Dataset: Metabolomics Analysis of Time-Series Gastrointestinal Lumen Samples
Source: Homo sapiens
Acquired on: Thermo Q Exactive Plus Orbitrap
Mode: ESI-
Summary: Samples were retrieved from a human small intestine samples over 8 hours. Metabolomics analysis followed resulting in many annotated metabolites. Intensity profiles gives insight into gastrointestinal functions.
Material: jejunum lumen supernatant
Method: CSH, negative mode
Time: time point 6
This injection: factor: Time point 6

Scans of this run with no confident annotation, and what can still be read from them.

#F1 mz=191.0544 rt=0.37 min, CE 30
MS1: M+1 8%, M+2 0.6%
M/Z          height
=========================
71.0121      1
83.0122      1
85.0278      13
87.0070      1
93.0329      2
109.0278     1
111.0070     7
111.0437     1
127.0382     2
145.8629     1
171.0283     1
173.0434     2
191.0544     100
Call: Losses from the precursor: H2O to 173.0434, CH2O2 + H2O to 127.0382. Composition C7H11O6-; not identified further. A better scan would help confirm this.

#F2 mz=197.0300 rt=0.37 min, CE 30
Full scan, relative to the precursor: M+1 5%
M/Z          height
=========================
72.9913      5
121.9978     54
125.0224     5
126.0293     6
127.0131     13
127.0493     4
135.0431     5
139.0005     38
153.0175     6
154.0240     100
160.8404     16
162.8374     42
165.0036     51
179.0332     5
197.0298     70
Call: Losses from the precursor: CH4O to 165.0036, HNCO to 154.0240, C2H5NO2 to 121.9978. Best ion formula, uncertain: C6H5N4O4-. A better scan would help confirm this.

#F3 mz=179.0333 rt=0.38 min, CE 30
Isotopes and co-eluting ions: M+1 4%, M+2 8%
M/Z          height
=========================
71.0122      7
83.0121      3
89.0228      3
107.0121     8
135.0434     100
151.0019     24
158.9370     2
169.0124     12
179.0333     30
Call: Losses from the precursor: C2H4 to 151.0019, CO2 to 135.0434. Ion C9H7O4-, likely [M-H]- of C9H8O4; structure open. A better scan would help confirm this. Confidence 0.77.

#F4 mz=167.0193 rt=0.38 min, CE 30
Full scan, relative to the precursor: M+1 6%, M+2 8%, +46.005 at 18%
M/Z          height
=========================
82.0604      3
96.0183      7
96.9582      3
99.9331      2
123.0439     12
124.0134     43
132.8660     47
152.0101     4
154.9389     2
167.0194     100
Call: Losses from the precursor: HNCO to 124.0134. Composition C5H3N4O3-; not identified further. A better scan would help confirm this.

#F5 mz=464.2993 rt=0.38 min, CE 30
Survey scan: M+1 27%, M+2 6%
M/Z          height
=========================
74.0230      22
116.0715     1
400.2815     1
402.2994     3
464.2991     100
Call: Composition C26H42NO6-; not identified further.

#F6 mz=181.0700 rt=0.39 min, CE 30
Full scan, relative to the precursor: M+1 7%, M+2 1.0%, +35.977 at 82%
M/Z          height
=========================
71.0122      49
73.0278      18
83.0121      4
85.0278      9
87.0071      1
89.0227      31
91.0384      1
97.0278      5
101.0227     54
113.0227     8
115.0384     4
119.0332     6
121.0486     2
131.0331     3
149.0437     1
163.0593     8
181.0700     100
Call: Losses from the precursor: H2O to 163.0593. Best ion formula, uncertain: C6H13O6-. Possibly formed in the source. Some main peaks are unassigned, so the spectrum may be mixed.

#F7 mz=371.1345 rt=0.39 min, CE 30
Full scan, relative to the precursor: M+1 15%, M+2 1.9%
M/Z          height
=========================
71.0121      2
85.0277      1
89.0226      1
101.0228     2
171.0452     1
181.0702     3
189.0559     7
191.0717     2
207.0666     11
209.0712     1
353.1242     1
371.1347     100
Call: Losses from the precursor: C6H12O6 to 191.0717. Best ion formula, uncertain: C14H24FO10-. Confidence 0.59.

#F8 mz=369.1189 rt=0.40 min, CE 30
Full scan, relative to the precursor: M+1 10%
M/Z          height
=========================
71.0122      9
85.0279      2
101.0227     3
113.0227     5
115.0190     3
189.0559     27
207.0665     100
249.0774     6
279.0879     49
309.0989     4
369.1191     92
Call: Losses from the precursor: C6H10O5 to 207.0665, C6H12O6 to 189.0559.
